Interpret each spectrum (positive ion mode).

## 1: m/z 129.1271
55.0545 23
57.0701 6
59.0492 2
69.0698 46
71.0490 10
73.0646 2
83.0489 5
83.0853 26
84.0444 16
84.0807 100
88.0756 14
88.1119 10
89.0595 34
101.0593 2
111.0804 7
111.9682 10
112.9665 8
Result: Neutral losses: C2H6O to 83.0853. Fragments with one fitting formula: 84.0807 C5H10N+, 83.0853 C6H11+, 69.0698 C5H9+. Often a marker: 84.0807 (lysine or pipecolate immonium); isomers are possible. No confident formula. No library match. It comes off at 482 s.

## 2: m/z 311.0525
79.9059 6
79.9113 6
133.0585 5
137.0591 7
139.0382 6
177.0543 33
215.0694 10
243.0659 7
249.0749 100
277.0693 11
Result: Ion formula probably C15H12NaO6+. This ion alone may not settle the call. Some main peaks are unassigned, so the spectrum may be mixed. It comes off at 509 s.

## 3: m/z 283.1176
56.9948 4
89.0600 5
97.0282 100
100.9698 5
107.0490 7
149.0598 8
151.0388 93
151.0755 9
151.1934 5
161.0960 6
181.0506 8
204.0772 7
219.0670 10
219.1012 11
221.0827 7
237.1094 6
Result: Neutral losses: CH2O2 + H2O to 219.1012. Ion C14H19O6+, likely [M+H]+ of C14H18O6; structure open. Estimated probability 0.83. It comes off at 500 s.

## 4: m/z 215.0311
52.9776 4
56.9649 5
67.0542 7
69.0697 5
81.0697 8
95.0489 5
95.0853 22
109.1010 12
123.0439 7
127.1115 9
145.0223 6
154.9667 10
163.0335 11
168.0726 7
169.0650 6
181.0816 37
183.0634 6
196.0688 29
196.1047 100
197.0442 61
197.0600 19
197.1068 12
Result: Composition C10H8NaO4+; not identified further. This ion alone may not settle the call. Some main peaks are unassigned, so the spectrum may be mixed. It comes off at 516 s.

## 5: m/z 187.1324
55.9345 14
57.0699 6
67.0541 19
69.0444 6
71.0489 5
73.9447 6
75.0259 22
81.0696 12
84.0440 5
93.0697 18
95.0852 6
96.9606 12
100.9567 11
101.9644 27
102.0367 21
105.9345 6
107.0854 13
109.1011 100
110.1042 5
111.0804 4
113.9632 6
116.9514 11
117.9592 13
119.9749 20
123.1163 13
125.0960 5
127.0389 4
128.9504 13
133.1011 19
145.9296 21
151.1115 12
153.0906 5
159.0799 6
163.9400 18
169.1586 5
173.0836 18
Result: Neutral losses: 2 H2O to 151.1115, 3 H2O to 133.1011, CH2O2 + H2O to 123.1163. Ion C10H19O3+, likely [M+H]+ of C10H18O3; structure open. Some main peaks are unassigned, so the spectrum may be mixed. It comes off at 508 s.

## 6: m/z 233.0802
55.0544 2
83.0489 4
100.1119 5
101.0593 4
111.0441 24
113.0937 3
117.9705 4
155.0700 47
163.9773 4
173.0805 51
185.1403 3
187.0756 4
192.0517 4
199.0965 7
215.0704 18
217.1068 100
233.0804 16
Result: Neutral losses: H2O to 215.0704. Ion formula probably C13H13O4+. This spectrum alone may not be enough to confirm it. It comes off at 489 s.

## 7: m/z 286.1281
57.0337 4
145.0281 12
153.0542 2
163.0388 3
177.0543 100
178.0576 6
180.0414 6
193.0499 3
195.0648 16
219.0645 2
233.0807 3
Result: Neutral losses: C3H9NO2 to 195.0648. Ion formula probably C13H20NO6+. Estimated probability 0.84. It comes off at 488 s.

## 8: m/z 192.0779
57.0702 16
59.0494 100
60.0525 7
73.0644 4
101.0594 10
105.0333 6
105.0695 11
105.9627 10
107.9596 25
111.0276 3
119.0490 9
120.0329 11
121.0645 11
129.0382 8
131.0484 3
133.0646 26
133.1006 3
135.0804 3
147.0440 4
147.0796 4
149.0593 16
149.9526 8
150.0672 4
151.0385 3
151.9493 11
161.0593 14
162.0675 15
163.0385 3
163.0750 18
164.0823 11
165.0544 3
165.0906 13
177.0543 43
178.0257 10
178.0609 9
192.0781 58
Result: Neutral losses: CO to 164.0823, CH2O to 162.0675. Fragments with one fitting formula: 59.0494 C3H7O+, 57.0702 C4H9+. No confident formula. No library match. It comes off at 483 s.

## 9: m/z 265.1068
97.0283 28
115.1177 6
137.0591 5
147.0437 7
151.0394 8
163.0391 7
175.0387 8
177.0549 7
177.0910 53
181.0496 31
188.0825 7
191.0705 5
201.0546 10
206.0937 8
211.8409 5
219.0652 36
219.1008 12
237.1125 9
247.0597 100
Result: Neutral losses: CH2O2 to 219.1008, C2H6O to 219.0652. Ion C14H17O5+, likely [M+H]+ of C14H16O5; structure open. Estimated probability 0.79. It comes off at 500 s.

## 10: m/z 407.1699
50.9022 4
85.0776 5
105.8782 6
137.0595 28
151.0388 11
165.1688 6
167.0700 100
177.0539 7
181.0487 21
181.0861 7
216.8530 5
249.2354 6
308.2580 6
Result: Ion formula probably C21H27O8+. Estimated probability 0.64. It comes off at 503 s.

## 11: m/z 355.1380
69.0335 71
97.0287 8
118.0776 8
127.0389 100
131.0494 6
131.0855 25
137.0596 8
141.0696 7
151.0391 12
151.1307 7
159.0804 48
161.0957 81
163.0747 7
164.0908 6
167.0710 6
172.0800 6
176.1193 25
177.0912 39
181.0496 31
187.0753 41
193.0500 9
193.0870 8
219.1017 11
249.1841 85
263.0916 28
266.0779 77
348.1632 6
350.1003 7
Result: Ion C17H23O8+, likely [M+H]+ of C17H22O8; structure open. Estimated probability 0.80. It comes off at 495 s.

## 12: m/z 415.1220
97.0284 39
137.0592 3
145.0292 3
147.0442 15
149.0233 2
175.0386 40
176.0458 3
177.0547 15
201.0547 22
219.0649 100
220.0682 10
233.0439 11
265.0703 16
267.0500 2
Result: Ion formula probably C18H23O11+. Estimated probability 0.61. It comes off at 485 s.

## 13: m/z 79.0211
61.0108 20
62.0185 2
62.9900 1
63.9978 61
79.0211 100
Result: Neutral losses: H2O to 61.0108. [M+H]+ of C2H6OS, probably Dimethyl sulfoxide, C[S+](C)[O-]. This scan alone may not settle the call. Estimated probability 0.73. It comes off at 514 s.
Ranked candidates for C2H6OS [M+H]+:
- Dimethyl sulfoxide, C[S+](C)[O-]: 73%
- 2-Mercaptoethanol, OCCS: 11%
- other: 16%

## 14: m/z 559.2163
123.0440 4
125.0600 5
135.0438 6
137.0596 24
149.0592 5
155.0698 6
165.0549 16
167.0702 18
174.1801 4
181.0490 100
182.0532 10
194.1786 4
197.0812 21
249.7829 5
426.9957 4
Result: Composition C29H35O11+; not identified further. This scan alone may not settle the call. Estimated probability 0.95. It comes off at 511 s.

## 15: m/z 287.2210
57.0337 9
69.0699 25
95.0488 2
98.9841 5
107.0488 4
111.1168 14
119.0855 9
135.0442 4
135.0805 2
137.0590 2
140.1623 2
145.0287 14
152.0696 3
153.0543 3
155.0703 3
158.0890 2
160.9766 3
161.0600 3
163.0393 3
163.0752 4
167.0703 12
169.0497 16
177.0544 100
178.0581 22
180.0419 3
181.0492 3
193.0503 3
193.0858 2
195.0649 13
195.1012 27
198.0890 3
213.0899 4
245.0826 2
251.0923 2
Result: Ion formula probably C16H31O4+. Some main peaks are unassigned, so the spectrum may be mixed. It comes off at 498 s.

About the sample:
Organisms in the study include: Aspergillaceae sp., Meruliaceae sp.
Mass spectrometer: Q Exactive Plus
This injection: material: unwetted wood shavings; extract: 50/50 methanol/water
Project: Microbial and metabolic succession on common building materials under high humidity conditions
Tags: metabolomics, built environment, wood
Repository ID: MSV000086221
